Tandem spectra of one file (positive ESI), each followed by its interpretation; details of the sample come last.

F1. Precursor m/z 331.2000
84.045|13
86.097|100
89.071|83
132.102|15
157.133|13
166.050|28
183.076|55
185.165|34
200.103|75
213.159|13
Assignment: By mass alone: 157.133 C8H17N2O+, 132.102 C6H14NO2+, 89.071 C3H9N2O+, 86.097 C5H12N+, 84.045 C4H6NO+. Commonly read as 86.097 (leucine or isoleucine immonium), though other structures fit. Elutes at 0.9 min.

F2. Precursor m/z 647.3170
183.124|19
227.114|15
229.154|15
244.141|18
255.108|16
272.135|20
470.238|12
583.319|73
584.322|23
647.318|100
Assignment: Tentative composition C26H47N8O9S+. (p = 0.87). Elutes at 0.9 min.
Peaks:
183.124 = C8H15N4O+
227.114 = C9H15N4O3+
229.154 = C11H21N2O3+
244.141 = C9H18N5O3+
272.135 = C10H18N5O4+
583.319 = C25H43N8O8+ (loss of CH4OS)
647.318 = C26H47N8O9S+ precursor

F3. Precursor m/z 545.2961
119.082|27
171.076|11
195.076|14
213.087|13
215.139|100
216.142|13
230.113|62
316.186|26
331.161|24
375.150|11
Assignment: Ranked ion formulas (unconfirmed): C28H41N4O7+ 0.13. By mass alone: 171.076 C7H11N2O3+, 119.082 C4H11N2O2+. Elutes at 0.9 min.

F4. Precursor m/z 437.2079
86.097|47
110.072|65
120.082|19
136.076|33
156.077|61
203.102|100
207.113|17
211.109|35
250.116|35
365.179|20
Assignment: By mass alone: 156.077 C6H10N3O2+, 136.076 C8H10NO+, 110.072 C5H8N3+, 86.097 C5H12N+. Commonly read as 136.076 (tyrosine immonium), 110.072 (histidine immonium), 86.097 (leucine or isoleucine immonium), though other structures fit. Elutes at 0.7 min.

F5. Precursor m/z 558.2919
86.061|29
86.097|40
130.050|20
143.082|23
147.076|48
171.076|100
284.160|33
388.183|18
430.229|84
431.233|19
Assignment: Ranked ion formulas (unconfirmed): C28H40N5O7+ 0.17. By mass alone: 171.076 C7H11N2O3+, 147.076 C5H11N2O3+, 143.082 C6H11N2O2+, 130.050 C5H8NO3+, 86.097 C5H12N+, 86.061 C4H8NO+. Commonly read as 86.097 (leucine or isoleucine immonium), though other structures fit. Elutes at 0.8 min.

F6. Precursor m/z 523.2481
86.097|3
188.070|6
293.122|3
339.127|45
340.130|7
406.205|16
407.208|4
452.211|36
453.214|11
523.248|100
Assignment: Likely formula C21H36N6O8 ([M+Na]+, ion C21H36N6NaO8+). Another ion of the same compound would help confirm this. (p = 0.87). Elutes at 1.0 min.
Peaks:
86.097 = C5H12N+
188.070 = C11H10NO2+
406.205 = C17H29N5NaO5+
452.211 = C18H31N5NaO7+ (loss of C3H5NO)
523.248 = C21H36N6NaO8+ precursor

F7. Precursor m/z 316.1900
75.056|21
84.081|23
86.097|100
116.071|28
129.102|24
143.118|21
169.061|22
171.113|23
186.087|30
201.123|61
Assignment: By mass alone: 143.118 C7H15N2O+, 129.102 C6H13N2O+, 116.071 C5H10NO2+, 86.097 C5H12N+, 84.081 C5H10N+, 75.056 C2H7N2O+. Commonly read as 86.097 (leucine or isoleucine immonium), 84.081 (lysine or pipecolate immonium), though other structures fit. Elutes at 0.7 min.

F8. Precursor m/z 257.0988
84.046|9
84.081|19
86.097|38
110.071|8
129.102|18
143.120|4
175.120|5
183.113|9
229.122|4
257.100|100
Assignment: Unassigned. Elutes at 0.9 min.

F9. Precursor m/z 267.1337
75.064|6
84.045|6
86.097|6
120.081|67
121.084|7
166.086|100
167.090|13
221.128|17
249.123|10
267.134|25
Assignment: [M+H]+ of C13H18N2O4; probably H-Thr-Phe-OH, CC(O)C(N)C(=O)NC(Cc1ccccc1)C(=O)O or a near isomer. Likely class: Carboxylic acids and derivatives. (p = 0.84). Elutes at 1.0 min.
Peaks:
84.045 = C4H6NO+
86.097 = C5H12N+
120.081 = C8H10N+
166.086 = C9H12NO2+
221.128 = C12H17N2O2+ (loss of CH2O2)
249.123 = C13H17N2O3+ (loss of H2O)
267.134 = C13H19N2O4+ precursor
Ranked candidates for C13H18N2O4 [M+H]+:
H-Thr-Phe-OH, CC(O)C(N)C(=O)NC(Cc1ccccc1)C(=O)O: 0.84
something else: 0.16

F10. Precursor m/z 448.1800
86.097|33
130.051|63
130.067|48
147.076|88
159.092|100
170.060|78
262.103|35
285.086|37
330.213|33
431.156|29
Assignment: [M+H]+ of C20H25N5O7; a weak lead is NC(=O)CCC(NC(=O)C(CC(=O)O)NC(=O)C(N)Cc1c[nH]c2ccccc12)C(=O)O or something close to it. (p = 0.69). Elutes at 0.8 min.
Peaks:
86.097 = C5H12N+
147.076 = C5H11N2O3+
159.092 = C10H11N2+
170.060 = C11H8NO+
262.103 = C9H16N3O6+
285.086 = C15H13N2O4+
431.156 = C20H23N4O7+ (loss of NH3)
Ranked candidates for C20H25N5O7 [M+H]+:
NC(=O)CCC(NC(=O)C(CC(=O)O)NC(=O)C(N)Cc1c[nH]c2ccccc12)C(=O)O: 0.69
something else: 0.31

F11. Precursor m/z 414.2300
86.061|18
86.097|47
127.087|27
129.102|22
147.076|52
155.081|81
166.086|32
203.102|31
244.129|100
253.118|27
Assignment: By mass alone: 155.081 C7H11N2O2+, 147.076 C5H11N2O3+, 129.102 C6H13N2O+, 127.087 C6H11N2O+, 86.097 C5H12N+, 86.061 C4H8NO+. Commonly read as 86.097 (leucine or isoleucine immonium), though other structures fit. Elutes at 0.8 min.

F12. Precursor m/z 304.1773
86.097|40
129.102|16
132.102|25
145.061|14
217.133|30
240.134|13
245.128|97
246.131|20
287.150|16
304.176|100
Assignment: [M+H]+ of C15H21N5O2; probably N=C(N)NCCCC1NC(=O)C(Cc2ccccc2)NC1=O or a near isomer. (p = 0.71). Elutes at 0.9 min.
Peaks:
86.097 = C5H12N+
129.102 = C6H13N2O+
132.102 = C6H14NO2+
217.133 = C13H17N2O+ (loss of C2H5N3O)
245.128 = C14H17N2O2+ (loss of CH5N3)
287.150 = C15H19N4O2+ (loss of NH3)
304.176 = C15H22N5O2+ precursor
Ranked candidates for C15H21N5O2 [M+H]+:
N=C(N)NCCCC1NC(=O)C(Cc2ccccc2)NC1=O: 0.71
something else: 0.29

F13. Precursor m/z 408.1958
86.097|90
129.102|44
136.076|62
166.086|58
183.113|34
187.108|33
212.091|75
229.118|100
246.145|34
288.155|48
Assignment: Likely formula C16H29N3O9 ([M+H]+, ion C16H30N3O9+). (p = 0.73). Elutes at 0.9 min.
Peaks:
86.097 = C5H12N+
129.102 = C6H13N2O+
136.076 = C8H10NO+
166.086 = C9H12NO2+
183.113 = C9H15N2O2+
187.108 = C8H15N2O3+
212.091 = C10H14NO4+
229.118 = C10H17N2O4+
246.145 = C10H20N3O4+
288.155 = C12H22N3O5+

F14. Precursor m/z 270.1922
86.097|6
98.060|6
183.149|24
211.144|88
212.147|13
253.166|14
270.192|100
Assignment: [M+H]+ of C12H23N5O2; a weak lead is cyclo(L-Leu-Arg), CC(C)CC1NC(=O)C(CCCNC(=N)N)NC1=O or something close to it. (p = 0.51). Elutes at 0.7 min.
Peaks:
86.097 = C5H12N+
98.060 = C5H8NO+
183.149 = C10H19N2O+ (loss of C2H5N3O)
211.144 = C11H19N2O2+ (loss of CH5N3)
253.166 = C12H21N4O2+ (loss of NH3)
270.192 = C12H24N5O2+ precursor
Ranked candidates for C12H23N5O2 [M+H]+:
cyclo(L-Leu-Arg), CC(C)CC1NC(=O)C(CCCNC(=N)N)NC1=O: 0.36
CCC(C)C1NC(=O)C(CCCNC(=N)N)NC1=O (in silico): 0.08
something else: 0.56

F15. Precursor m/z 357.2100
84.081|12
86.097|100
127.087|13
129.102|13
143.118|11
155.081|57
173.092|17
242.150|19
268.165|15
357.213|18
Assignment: By mass alone: 173.092 C7H13N2O3+, 155.081 C7H11N2O2+, 143.118 C7H15N2O+, 129.102 C6H13N2O+, 127.087 C6H11N2O+, 86.097 C5H12N+, 84.081 C5H10N+. Commonly read as 86.097 (leucine or isoleucine immonium), though other structures fit. Elutes at 0.9 min.

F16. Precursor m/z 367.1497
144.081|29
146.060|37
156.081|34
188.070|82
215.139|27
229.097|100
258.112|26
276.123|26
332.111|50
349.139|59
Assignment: [M+H]+ of C17H22N2O7; probably 1-beta-D-Glucopyranosyl-L-tryptophan, NC(Cc1cn(C2OC(CO)C(O)C(O)C2O)c2ccccc12)C(=O)O or a near isomer. (p = 0.84). Elutes at 0.9 min.
Peaks:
144.081 = C10H10N+
146.060 = C9H8NO+
156.081 = C11H10N+
188.070 = C11H10NO2+
215.139 = C10H19N2O3+
229.097 = C13H13N2O2+
258.112 = C15H16NO3+
276.123 = C15H18NO4+ (loss of C2H5NO3)
349.139 = C17H21N2O6+ (loss of H2O)
Ranked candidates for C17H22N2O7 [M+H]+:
Tryptophan 2-C-mannoside, NC(Cc1c(C2OC(CO)C(O)C(O)C2O)[nH]c2ccccc12)C(=O)O: 0.30
1-beta-D-Glucopyranosyl-L-tryptophan, NC(Cc1cn(C2OC(CO)C(O)C(O)C2O)c2ccccc12)C(=O)O: 0.22
O=C(O)C1Cc2c([nH]c3ccccc23)C(C(O)C(O)C(O)C(O)CO)N1: 0.03
something else: 0.45

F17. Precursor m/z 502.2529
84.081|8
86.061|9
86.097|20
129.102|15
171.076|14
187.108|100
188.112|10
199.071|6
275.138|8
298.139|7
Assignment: By mass alone: 171.076 C7H11N2O3+, 129.102 C6H13N2O+, 86.097 C5H12N+, 86.061 C4H8NO+, 84.081 C5H10N+. Commonly read as 86.097 (leucine or isoleucine immonium), though other structures fit. Elutes at 0.9 min.

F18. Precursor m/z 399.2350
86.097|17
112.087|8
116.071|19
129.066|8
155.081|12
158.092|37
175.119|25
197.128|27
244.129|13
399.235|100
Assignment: [M+H]+ of C17H30N6O5; probably Pyroglutamylisoleucylarginine, CCC(C)C(NC(=O)C1CCC(=O)N1)C(=O)NC(CCCN=C(N)N)C(=O)O or a near isomer. (p = 0.80). Elutes at 0.8 min.
Peaks:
86.097 = C5H12N+
112.087 = C5H10N3+
116.071 = C5H10NO2+
129.066 = C5H9N2O2+
155.081 = C7H11N2O2+
158.092 = C6H12N3O2+
175.119 = C6H15N4O2+
197.128 = C10H17N2O2+
244.129 = C10H18N3O4+
399.235 = C17H31N6O5+ precursor
Ranked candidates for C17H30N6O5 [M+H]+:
CC(C)CC(NC(=O)C1CCC(=O)N1)C(=O)NC(CCCN=C(N)N)C(=O)O: 0.13
Pyroglutamylisoleucylarginine, CCC(C)C(NC(=O)C1CCC(=O)N1)C(=O)NC(CCCN=C(N)N)C(=O)O: 0.08
something else: 0.79

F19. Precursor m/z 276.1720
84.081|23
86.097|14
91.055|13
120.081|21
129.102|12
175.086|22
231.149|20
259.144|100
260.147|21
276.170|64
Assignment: By mass alone: 129.102 C6H13N2O+, 120.081 C8H10N+, 91.055 C7H7+, 86.097 C5H12N+, 84.081 C5H10N+. Commonly read as 120.081 (phenylalanine immonium), 84.081 (lysine or pipecolate immonium), though other structures fit. Elutes at 0.6 min.

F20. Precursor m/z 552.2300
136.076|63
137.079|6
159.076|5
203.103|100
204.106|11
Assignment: [M+H]+ of C24H33N5O10; a weak lead is CC(NC(=O)C(N)CC(=O)O)C(=O)NC(Cc1ccc(O)cc1)C(=O)N1CCCC1C(=O)NC(CO)C(=O)O or something close to it. Likely class: Polypeptides. (p = 0.55). Elutes at 0.8 min.
Peaks:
136.076 = C8H10NO+
159.076 = C6H11N2O3+
203.103 = C8H15N2O4+
Ranked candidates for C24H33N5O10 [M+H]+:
CC(NC(=O)C(N)CC(=O)O)C(=O)NC(Cc1ccc(O)cc1)C(=O)N1CCCC1C(=O)NC(CO)C(=O)O: 0.55
something else: 0.45

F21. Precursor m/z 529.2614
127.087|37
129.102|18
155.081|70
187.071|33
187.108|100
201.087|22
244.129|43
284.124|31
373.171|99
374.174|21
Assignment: By mass alone: 155.081 C7H11N2O2+, 129.102 C6H13N2O+, 127.087 C6H11N2O+. Elutes at 0.9 min.

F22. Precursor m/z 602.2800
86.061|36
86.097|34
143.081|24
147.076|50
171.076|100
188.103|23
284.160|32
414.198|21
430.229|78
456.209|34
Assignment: By mass alone: 171.076 C7H11N2O3+, 147.076 C5H11N2O3+, 143.081 C6H11N2O2+, 86.097 C5H12N+, 86.061 C4H8NO+. Commonly read as 86.097 (leucine or isoleucine immonium), though other structures fit. Elutes at 0.6 min.

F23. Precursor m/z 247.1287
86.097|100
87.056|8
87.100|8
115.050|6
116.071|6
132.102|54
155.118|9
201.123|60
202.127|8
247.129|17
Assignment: Likely formula C10H18N2O5 ([M+H]+, ion C10H19N2O5+). (p = 0.95). Elutes at 0.8 min.
Peaks:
86.097 = C5H12N+
87.056 = C3H7N2O+
115.050 = C4H7N2O2+
116.071 = C5H10NO2+
132.102 = C6H14NO2+
155.118 = C8H15N2O+ (loss of C2H4O4)
201.123 = C9H17N2O3+ (loss of CH2O2)
247.129 = C10H19N2O5+ precursor
Ranked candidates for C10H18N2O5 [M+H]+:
aspartylleucine, CC(C)CC(NC(=O)C(N)CC(=O)O)C(=O)O: 0.30
Asp-Ile, CCC(C)C(NC(=O)C(N)CC(=O)O)C(=O)O: 0.23
something else: 0.47

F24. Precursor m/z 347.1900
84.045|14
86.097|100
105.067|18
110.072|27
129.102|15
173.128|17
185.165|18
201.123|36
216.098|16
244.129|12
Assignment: By mass alone: 173.128 C8H17N2O2+, 129.102 C6H13N2O+, 110.072 C5H8N3+, 86.097 C5H12N+, 84.045 C4H6NO+. Commonly read as 110.072 (histidine immonium), 86.097 (leucine or isoleucine immonium), though other structures fit. Elutes at 0.6 min.

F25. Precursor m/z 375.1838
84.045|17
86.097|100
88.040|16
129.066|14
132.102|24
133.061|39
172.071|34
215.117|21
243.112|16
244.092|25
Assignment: By mass alone: 172.071 C6H10N3O3+, 132.102 C6H14NO2+, 129.066 C5H9N2O2+, 88.040 C3H6NO2+, 86.097 C5H12N+, 84.045 C4H6NO+. Commonly read as 86.097 (leucine or isoleucine immonium), 84.045 (glutamate or glutamine fragment), though other structures fit. Elutes at 0.8 min.

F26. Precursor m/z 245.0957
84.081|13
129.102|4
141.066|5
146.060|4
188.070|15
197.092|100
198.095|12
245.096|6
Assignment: [M+H]+ of C10H16N2O3S; a weak lead is CSCCC1NC(=O)C2CC(O)CN2C1=O or something close to it. (p = 0.60). Elutes at 1.0 min.
Peaks:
84.081 = C5H10N+
129.102 = C6H13N2O+
141.066 = C6H9N2O2+
146.060 = C9H8NO+ (loss of CH9NO2S)
197.092 = C9H13N2O3+ (loss of CH4S)
245.096 = C10H17N2O3S+ precursor
Ranked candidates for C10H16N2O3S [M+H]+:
CSCCC1NC(=O)C2CC(O)CN2C1=O: 0.60
something else: 0.40

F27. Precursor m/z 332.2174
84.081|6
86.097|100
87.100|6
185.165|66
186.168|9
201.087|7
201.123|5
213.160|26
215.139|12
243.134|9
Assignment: [M+H]+ of C15H29N3O5; a weak lead is Leu-Val-Thr, CC(C)CC(N)C(=O)NC(C(=O)NC(C(=O)O)C(C)O)C(C)C or something close to it. (p = 0.50). Elutes at 0.7 min.
Peaks:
84.081 = C5H10N+
86.097 = C5H12N+
185.165 = C10H21N2O+
201.087 = C8H13N2O4+
201.123 = C9H17N2O3+
213.160 = C11H21N2O2+
215.139 = C10H19N2O3+
243.134 = C11H19N2O4+ (loss of C4H11NO)
Ranked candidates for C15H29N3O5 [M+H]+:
Leu-Val-Thr, CC(C)CC(N)C(=O)NC(C(=O)NC(C(=O)O)C(C)O)C(C)C: 0.09
Val-Leu-Thr, CC(C)CC(NC(=O)C(N)C(C)C)C(=O)NC(C(=O)O)C(C)O: 0.05
Ile-Val-Thr, CCC(C)C(N)C(=O)NC(C(=O)NC(C(=O)O)C(C)O)C(C)C: 0.04
something else: 0.82

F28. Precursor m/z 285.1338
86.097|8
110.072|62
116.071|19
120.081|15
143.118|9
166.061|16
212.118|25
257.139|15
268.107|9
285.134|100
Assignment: [M+H]+ of C15H16N4O2; a weak lead is CYCLO(-HIS-PHE), O=C1NC(Cc2cnc[nH]2)C(=O)NC1Cc1ccccc1 or something close to it. (p = 0.63). Elutes at 0.8 min.
Peaks:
86.097 = C5H12N+
110.072 = C5H8N3+
116.071 = C5H10NO2+
120.081 = C8H10N+
166.061 = C7H8N3O2+
212.118 = C13H14N3+ (loss of C2H3NO2)
257.139 = C14H17N4O+ (loss of CO)
268.107 = C15H14N3O2+ (loss of NH3)
285.134 = C15H17N4O2+ precursor
Ranked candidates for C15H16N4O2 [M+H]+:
CYCLO(-HIS-PHE), O=C1NC(Cc2cnc[nH]2)C(=O)NC1Cc1ccccc1: 0.63
something else: 0.37

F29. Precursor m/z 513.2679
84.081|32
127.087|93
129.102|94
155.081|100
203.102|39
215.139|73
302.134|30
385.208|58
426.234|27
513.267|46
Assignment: By mass alone: 155.081 C7H11N2O2+, 129.102 C6H13N2O+, 127.087 C6H11N2O+, 84.081 C5H10N+. Commonly read as 84.081 (lysine or pipecolate immonium), though other structures fit. Elutes at 0.7 min.

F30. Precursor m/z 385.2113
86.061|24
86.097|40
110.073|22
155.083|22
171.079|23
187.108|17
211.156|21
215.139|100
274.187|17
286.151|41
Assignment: By mass alone: 86.097 C5H12N+, 86.061 C4H8NO+. Commonly read as 86.097 (leucine or isoleucine immonium), though other structures fit. Elutes at 0.7 min.

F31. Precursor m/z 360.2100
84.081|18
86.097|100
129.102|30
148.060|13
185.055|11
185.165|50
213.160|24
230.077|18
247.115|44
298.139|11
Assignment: Ranked ion formulas (unconfirmed): C20H30N3OS+ 0.25. By mass alone: 148.060 C5H10NO4+, 129.102 C6H13N2O+, 86.097 C5H12N+, 84.081 C5H10N+. Commonly read as 84.081 (lysine or pipecolate immonium), though other structures fit. Elutes at 0.7 min.

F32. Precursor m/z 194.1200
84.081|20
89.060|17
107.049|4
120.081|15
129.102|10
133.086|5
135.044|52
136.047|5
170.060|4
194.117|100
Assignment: Likely formula C11H15NO2 ([M+H]+, ion C11H16NO2+). (p = 0.83). Elutes at 0.9 min.
Peaks:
84.081 = C5H10N+
107.049 = C7H7O+ (loss of C4H9NO)
120.081 = C8H10N+ (loss of C3H6O2)
135.044 = C8H7O2+ (loss of C3H9N)
194.117 = C11H16NO2+ precursor

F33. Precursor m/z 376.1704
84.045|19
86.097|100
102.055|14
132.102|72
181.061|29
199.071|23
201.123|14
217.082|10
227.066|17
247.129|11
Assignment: [M+H]+ of C15H25N3O8; a weak lead is Glu-Asp-Ile, CCC(C)C(NC(=O)C(CC(=O)O)NC(=O)C(N)CCC(=O)O)C(=O)O or something close to it. (p = 0.52). Elutes at 0.9 min.
Peaks:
84.045 = C4H6NO+
86.097 = C5H12N+
102.055 = C4H8NO2+
132.102 = C6H14NO2+
181.061 = C8H9N2O3+
199.071 = C8H11N2O4+
201.123 = C9H17N2O3+
217.082 = C8H13N2O5+
227.066 = C9H11N2O5+
247.129 = C10H19N2O5+
Ranked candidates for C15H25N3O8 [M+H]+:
Glu-Asp-Ile, CCC(C)C(NC(=O)C(CC(=O)O)NC(=O)C(N)CCC(=O)O)C(=O)O: 0.28
Glu-Asp-Leu, CC(C)CC(NC(=O)C(CC(=O)O)NC(=O)C(N)CCC(=O)O)C(=O)O: 0.05
something else: 0.67

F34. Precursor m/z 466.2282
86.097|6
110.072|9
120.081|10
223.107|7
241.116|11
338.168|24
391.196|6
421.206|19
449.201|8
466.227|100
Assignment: Tentative composition C19H33N5NaO7+. Another ion of the same compound would help confirm this. (p = 0.69). Elutes at 0.9 min.
Peaks:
86.097 = C5H12N+
110.072 = C5H8N3+
120.081 = C8H10N+
223.107 = C11H15N2O3+
241.116 = C9H18N2NaO4+
391.196 = C17H28N4NaO5+ (loss of C2H5NO2)
421.206 = C18H30N4NaO6+ (loss of CH3NO)
449.201 = C19H30N4NaO7+ (loss of NH3)
466.227 = C19H33N5NaO7+ precursor

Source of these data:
Instrument: Q-Exactive
Study design: Non-targeted LC-MS/MS profiling of methanol extracts from two Rothia isolates, with an agar blank, to look at their metabolites including valinomycin. The design compares two isolates.
Preparation in this study: Methanol extracts of Rothia isolates analysed by non-targeted LC-MS/MS on a Q-Exactive.
Extract: methanol
Run type: medium control
Study: Rothia Isolates
MassIVE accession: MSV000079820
